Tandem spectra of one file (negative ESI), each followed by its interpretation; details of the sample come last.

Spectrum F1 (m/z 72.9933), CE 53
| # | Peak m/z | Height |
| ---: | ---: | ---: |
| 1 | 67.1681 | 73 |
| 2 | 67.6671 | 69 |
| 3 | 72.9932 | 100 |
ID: Ion formula probably C2HO3-. Possibly formed in the source. Much of the strong signal is not assigned to this ion. RT = 10.5 min

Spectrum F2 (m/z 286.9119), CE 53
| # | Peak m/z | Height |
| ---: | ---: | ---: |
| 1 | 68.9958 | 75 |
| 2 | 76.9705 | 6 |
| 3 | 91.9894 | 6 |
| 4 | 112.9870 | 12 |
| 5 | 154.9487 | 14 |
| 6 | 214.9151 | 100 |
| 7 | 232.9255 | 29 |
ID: Reads as inorganic or metal-containing ion. (p = 0.80) The spectrum may be mixed. RT = 10.6 min

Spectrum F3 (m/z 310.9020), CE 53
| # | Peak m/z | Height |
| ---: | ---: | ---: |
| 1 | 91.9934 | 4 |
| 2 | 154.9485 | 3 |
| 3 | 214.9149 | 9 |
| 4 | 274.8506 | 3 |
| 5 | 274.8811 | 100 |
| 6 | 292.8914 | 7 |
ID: Reads as inorganic or metal-containing ion. (p = 0.80). RT = 10.6 min

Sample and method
Mass spectrometer: Thermo Q Exactive Orbitrap
Study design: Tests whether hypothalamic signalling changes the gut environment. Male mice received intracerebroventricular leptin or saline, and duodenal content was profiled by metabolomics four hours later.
Run details: run type: blank
Project: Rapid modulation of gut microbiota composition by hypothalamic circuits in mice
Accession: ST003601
